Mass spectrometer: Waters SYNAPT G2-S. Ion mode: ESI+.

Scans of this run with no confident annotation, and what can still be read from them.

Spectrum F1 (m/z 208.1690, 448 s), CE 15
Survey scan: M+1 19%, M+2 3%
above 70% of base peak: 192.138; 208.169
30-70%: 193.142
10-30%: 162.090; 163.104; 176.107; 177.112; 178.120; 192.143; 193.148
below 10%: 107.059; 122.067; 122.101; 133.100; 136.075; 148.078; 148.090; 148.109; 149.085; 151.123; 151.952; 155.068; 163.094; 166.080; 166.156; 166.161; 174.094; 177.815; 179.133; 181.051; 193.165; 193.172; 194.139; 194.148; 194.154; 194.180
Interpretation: Best ion formula, uncertain: C13H22NO+. A better scan would help confirm this.

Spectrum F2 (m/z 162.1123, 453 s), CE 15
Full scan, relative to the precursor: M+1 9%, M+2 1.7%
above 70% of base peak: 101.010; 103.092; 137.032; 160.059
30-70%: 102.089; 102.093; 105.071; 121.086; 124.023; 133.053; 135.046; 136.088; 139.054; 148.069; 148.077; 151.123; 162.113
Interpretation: Best ion formula, uncertain: C7H16NO3+. Another ion of the same compound would help confirm this. Some main peaks are unassigned, so the spectrum may be mixed.

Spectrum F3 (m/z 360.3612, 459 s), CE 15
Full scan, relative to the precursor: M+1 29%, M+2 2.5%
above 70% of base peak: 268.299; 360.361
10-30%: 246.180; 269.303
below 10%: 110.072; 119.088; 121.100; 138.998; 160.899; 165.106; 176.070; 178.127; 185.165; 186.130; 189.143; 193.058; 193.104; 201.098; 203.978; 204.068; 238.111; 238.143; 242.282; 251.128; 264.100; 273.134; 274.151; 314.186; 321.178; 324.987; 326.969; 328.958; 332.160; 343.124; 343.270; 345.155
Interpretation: Best ion formula, uncertain: C25H46N+.
Structure candidates for C25H46N [M]+, most likely first: Cetalkonium, CCCCCCCCCCCCCCCC[N+](C)(C)Cc1ccccc1, p=0.34; other, p=0.66

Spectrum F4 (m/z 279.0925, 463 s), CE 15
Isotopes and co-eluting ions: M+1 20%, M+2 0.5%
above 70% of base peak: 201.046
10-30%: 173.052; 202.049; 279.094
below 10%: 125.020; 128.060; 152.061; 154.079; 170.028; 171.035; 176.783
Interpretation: Neutral losses: C6H6 to 201.046. Tentatively Triphenylphosphine oxide, O=P(c1ccccc1)(c1ccccc1)c1ccccc1 (C18H15OP, [M+H]+). Class: Benzene and substituted derivatives. A better scan would help confirm this.
Structure candidates for C18H15OP [M+H]+, most likely first: Triphenylphosphine oxide, O=P(c1ccccc1)(c1ccccc1)c1ccccc1, p=0.52; other, p=0.48

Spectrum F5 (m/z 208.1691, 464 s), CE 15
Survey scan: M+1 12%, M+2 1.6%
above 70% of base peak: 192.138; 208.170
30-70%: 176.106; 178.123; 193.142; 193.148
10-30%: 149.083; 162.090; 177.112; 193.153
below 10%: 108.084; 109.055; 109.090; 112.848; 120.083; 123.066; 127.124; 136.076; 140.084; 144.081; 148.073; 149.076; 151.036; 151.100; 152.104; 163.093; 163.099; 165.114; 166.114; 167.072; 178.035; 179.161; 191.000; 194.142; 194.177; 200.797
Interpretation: Best ion formula, uncertain: C13H22NO+. A better scan would help confirm this.

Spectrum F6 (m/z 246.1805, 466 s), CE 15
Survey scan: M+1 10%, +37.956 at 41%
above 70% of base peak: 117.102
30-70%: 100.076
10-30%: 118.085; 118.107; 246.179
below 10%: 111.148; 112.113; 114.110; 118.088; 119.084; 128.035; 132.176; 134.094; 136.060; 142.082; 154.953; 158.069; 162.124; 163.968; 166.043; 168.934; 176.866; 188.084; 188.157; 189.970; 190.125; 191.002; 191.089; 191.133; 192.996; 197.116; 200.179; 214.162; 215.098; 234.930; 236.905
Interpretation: Best ion formula, uncertain: C11H24N3O3+. Another ion of the same compound would help confirm this.

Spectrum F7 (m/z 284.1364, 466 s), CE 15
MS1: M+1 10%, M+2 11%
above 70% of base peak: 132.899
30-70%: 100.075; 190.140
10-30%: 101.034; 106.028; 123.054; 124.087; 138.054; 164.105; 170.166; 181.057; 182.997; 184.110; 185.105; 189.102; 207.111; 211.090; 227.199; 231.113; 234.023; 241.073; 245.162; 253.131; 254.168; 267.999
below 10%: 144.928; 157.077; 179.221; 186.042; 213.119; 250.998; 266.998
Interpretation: Fragments with one fitting formula: 138.054 C7H8NO2+, 101.034 C3H5N2O2+. Formula: undetermined. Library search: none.

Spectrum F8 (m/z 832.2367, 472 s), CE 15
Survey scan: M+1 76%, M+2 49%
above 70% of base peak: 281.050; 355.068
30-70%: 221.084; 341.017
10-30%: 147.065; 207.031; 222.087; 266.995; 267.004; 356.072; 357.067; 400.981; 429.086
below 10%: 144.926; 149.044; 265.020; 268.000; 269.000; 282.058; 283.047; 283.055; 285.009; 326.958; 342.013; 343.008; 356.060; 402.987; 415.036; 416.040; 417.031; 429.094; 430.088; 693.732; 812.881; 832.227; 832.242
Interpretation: Fragments with one fitting formula: 149.044 C5H9O5+, 147.065 C6H11O4+. Formula: undetermined. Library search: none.
